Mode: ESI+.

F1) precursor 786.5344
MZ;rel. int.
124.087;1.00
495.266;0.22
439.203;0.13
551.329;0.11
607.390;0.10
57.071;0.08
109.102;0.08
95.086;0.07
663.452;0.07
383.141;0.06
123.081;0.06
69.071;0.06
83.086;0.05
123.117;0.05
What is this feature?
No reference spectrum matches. No formula scored well. Low-mass fragments fit 124.087 C6H10N3+, 109.102 C8H13+, 95.086 C7H11+, 83.086 C6H11+, 69.071 C5H9+. Retention 14.0 min.

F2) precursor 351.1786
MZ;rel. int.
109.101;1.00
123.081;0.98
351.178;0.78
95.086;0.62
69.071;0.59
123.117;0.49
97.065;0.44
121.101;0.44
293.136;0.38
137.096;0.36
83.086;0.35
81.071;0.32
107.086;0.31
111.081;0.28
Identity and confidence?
Best ion formula, uncertain: C17H28NaO6+. This ion alone may not settle the call. (p = 0.63). Retention 14.0 min.
Peak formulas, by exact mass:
351.178 precursor
293.136 C14H22NaO5+ loss of C3H6O
137.096 C9H13O+
123.117 C9H15+
111.081 C7H11O+
109.101 C8H13+
107.086 C8H11+
97.065 C6H9O+
95.086 C7H11+
83.086 C6H11+
81.071 C6H9+
69.071 C5H9+

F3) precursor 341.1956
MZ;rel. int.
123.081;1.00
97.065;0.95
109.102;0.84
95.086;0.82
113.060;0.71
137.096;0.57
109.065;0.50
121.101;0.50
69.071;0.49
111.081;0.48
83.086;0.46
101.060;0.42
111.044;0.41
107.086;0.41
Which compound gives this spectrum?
Best ion formula, uncertain: C18H29O6+. (p = 0.80). Retention 14.1 min.
Peak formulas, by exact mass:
137.096 C9H13O+
113.060 C6H9O2+
111.081 C7H11O+
111.044 C6H7O2+
109.102 C8H13+
109.065 C7H9O+
107.086 C8H11+
101.060 C5H9O2+
97.065 C6H9O+
95.086 C7H11+
83.086 C6H11+
69.071 C5H9+

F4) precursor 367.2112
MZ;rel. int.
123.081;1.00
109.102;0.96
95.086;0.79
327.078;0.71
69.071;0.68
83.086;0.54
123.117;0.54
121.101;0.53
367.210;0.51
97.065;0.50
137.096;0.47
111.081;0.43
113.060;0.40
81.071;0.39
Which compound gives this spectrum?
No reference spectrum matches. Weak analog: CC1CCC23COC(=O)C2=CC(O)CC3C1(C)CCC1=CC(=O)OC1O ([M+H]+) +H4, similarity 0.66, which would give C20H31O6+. Tentative formulas, best first: C20H31O6+ 0.70. If C20H31O6+: fragment formulas: 137.096 C9H13O+, 123.117 C9H15+, 113.060 C6H9O2+, 111.081 C7H11O+, 109.102 C8H13+, 97.065 C6H9O+, 95.086 C7H11+, 83.086 C6H11+, 81.071 C6H9+, 69.071 C5H9+. Retention 14.1 min.

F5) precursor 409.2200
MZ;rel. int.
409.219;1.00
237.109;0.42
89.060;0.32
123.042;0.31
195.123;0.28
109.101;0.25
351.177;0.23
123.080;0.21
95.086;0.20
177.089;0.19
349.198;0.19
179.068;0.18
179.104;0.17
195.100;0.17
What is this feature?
Likely formula C20H34O7 ([M+Na]+, ion C20H34NaO7+). (p = 0.82). Retention 14.6 min.
Peak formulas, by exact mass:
409.219 precursor
195.123 C8H19O5+
195.100 C9H16NaO3+
179.104 C9H16NaO2+
179.068 C8H12NaO3+
177.089 C9H14NaO2+
123.042 C5H8NaO2+
109.101 C8H13+
95.086 C7H11+
89.060 C4H9O2+

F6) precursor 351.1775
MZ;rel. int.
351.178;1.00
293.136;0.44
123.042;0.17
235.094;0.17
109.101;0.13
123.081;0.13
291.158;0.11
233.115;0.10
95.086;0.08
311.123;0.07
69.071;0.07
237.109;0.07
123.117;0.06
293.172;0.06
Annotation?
Likely formula C17H28O6 ([M+Na]+, ion C17H28NaO6+). This scan alone may not settle the call. (p = 0.79). Retention 14.6 min.
Peak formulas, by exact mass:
351.178 precursor
293.136 C14H22NaO5+ loss of C3H6O
291.158 C15H24NaO4+ loss of C2H4O2
233.115 C12H18NaO3+
123.117 C9H15+
123.042 C5H8NaO2+
109.101 C8H13+
95.086 C7H11+
69.071 C5H9+

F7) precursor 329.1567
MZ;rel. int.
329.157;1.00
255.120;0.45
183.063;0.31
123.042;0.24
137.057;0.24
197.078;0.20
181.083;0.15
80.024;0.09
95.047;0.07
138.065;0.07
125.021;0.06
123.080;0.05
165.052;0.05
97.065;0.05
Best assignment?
Likely formula C14H26O7 ([M+Na]+, ion C14H26NaO7+). (p = 0.80). Retention 14.6 min.
Peak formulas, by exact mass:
329.157 precursor
197.078 C8H14NaO4+
183.063 C7H12NaO4+
181.083 C8H14NaO3+
165.052 C7H10NaO3+
137.057 C6H10NaO2+
125.021 C4H6NaO3+
123.042 C5H8NaO2+
97.065 C6H9O+
95.047 C4H8NaO+

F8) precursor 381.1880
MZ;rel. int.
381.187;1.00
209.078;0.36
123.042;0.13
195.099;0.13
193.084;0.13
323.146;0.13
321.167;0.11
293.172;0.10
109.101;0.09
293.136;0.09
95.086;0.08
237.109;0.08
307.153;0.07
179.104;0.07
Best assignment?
Likely formula C18H30O7 ([M+Na]+, ion C18H30NaO7+). (p = 0.87). Retention 14.6 min.
Peak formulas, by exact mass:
381.187 precursor
321.167 C16H26NaO5+ loss of C2H4O2
307.153 C15H24NaO5+ loss of C3H6O2
293.136 C14H22NaO5+ loss of C4H8O2
195.099 C9H16NaO3+
193.084 C9H14NaO3+
179.104 C9H16NaO2+
123.042 C5H8NaO2+
109.101 C8H13+
95.086 C7H11+

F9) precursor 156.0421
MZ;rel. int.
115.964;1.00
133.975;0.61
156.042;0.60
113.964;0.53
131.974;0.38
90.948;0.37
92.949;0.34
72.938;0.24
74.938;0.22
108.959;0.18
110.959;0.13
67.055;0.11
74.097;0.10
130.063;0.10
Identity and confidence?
Reads as inorganic or metal-containing ion. (p = 0.80). Retention 14.7 min.

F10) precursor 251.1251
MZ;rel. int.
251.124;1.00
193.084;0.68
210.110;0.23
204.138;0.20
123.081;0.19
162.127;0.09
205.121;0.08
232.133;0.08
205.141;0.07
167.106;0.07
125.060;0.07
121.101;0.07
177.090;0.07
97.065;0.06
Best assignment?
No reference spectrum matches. No formula scored well. Losses from the precursor: CH2O2 to 205.121. Low-mass fragments fit 97.065 C6H9O+. Retention 14.7 min.

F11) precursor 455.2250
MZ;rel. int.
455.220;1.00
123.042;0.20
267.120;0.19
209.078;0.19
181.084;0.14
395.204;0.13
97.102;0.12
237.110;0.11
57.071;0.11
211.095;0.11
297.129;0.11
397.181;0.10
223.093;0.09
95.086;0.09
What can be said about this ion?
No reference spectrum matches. No formula scored well. Losses from the precursor: C2H4O2 to 395.204. Low-mass fragments fit 97.102 C7H13+, 95.086 C7H11+, 57.071 C4H9+. Retention 14.7 min.

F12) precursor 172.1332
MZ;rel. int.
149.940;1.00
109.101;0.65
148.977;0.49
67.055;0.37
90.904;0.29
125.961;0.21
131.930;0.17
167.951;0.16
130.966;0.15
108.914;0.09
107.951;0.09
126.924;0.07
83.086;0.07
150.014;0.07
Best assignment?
Best ion formula, uncertain: C9H18NO2+. Much of the strong signal is not assigned to this ion. Retention 14.7 min.

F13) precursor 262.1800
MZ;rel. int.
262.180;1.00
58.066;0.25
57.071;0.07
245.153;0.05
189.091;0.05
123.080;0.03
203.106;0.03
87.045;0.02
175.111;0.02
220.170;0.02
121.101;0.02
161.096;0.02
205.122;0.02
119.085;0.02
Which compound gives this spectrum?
Likely formula C16H23NO2 ([M+H]+, ion C16H24NO2+). (p = 0.71). Retention 14.7 min.
Peak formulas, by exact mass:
262.180 precursor
220.170 C14H22NO+ loss of C2H2O
189.091 C12H13O2+ loss of C4H11N
175.111 C12H15O+ loss of C4H9NO
161.096 C11H13O+
119.085 C9H11+
87.045 C4H7O2+
58.066 C3H8N+
57.071 C4H9+

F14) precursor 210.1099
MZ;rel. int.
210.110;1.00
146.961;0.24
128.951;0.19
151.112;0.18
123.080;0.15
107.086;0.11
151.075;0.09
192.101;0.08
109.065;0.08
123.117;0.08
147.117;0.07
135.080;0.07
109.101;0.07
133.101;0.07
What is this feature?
Composition C9H17NNaO3+; not identified further. This ion alone may not settle the call. Retention 14.8 min.

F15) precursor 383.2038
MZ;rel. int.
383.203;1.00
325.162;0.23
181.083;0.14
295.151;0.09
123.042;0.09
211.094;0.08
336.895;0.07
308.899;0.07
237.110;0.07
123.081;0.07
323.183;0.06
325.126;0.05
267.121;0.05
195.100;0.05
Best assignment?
Likely formula C18H32O7 ([M+Na]+, ion C18H32NaO7+). (p = 0.91). Retention 14.8 min.
Peak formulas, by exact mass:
383.203 precursor
325.126 C14H22NaO7+ loss of C4H10
323.183 C16H28NaO5+ loss of C2H4O2
295.151 C14H24NaO5+ loss of C4H8O2
267.121 C12H20NaO5+
237.110 C11H18NaO4+
195.100 C9H16NaO3+
181.083 C8H14NaO3+
123.042 C5H8NaO2+

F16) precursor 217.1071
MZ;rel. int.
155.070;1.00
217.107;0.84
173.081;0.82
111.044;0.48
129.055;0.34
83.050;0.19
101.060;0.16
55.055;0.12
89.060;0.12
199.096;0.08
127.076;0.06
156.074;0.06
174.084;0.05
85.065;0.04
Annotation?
Tentatively Lactone G (AA-DEG), O=C1CCCCC(=O)OCCOCCO1 or a related isomer (C10H16O5, [M+H]+). (p = 0.63). Retention 15.3 min.
Possible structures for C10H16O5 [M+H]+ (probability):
0.31 Lactone G (AA-DEG), O=C1CCCCC(=O)OCCOCCO1
0.69 none of these
Peak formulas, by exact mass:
217.107 precursor
199.096 C10H15O4+ loss of H2O
173.081 C8H13O4+ loss of C2H4O
155.070 C8H11O3+ loss of C2H6O2
129.055 C6H9O3+ loss of C4H8O2
127.076 C7H11O2+ loss of C3H6O3
111.044 C6H7O2+
101.060 C5H9O2+
89.060 C4H9O2+
85.065 C5H9O+
83.050 C5H7O+
55.055 C4H7+

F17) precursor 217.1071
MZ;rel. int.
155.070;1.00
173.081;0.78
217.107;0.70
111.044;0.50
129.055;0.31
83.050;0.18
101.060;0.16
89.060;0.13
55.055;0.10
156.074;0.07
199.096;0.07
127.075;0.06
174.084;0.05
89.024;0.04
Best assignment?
Tentatively Lactone G (AA-DEG), O=C1CCCCC(=O)OCCOCCO1 or a related isomer (C10H16O5, [M+H]+). (p = 0.63). Retention 15.8 min.
Possible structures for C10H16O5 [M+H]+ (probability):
0.31 Lactone G (AA-DEG), O=C1CCCCC(=O)OCCOCCO1
0.69 none of these
Peak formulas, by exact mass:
217.107 precursor
199.096 C10H15O4+ loss of H2O
173.081 C8H13O4+ loss of C2H4O
155.070 C8H11O3+ loss of C2H6O2
129.055 C6H9O3+ loss of C4H8O2
127.075 C7H11O2+ loss of C3H6O3
111.044 C6H7O2+
101.060 C5H9O2+
89.060 C4H9O2+
89.024 C3H5O3+
83.050 C5H7O+
55.055 C4H7+

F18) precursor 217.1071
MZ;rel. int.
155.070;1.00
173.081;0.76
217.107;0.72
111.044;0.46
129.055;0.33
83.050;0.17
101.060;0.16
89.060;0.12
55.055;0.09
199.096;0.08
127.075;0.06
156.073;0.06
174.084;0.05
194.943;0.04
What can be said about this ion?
Tentatively Lactone G (AA-DEG), O=C1CCCCC(=O)OCCOCCO1 or a related isomer (C10H16O5, [M+H]+). (p = 0.63). Retention 16.8 min.
Possible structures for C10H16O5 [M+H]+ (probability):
0.31 Lactone G (AA-DEG), O=C1CCCCC(=O)OCCOCCO1
0.69 none of these
Peak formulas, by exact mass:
217.107 precursor
199.096 C10H15O4+ loss of H2O
173.081 C8H13O4+ loss of C2H4O
155.070 C8H11O3+ loss of C2H6O2
129.055 C6H9O3+ loss of C4H8O2
127.075 C7H11O2+ loss of C3H6O3
111.044 C6H7O2+
101.060 C5H9O2+
89.060 C4H9O2+
83.050 C5H7O+
55.055 C4H7+

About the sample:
Source given for the study: environmental samples
Extract: PPL solid-phase extraction
Method: laboratory 12
Material: algae extract 15% in marine DOM
Project: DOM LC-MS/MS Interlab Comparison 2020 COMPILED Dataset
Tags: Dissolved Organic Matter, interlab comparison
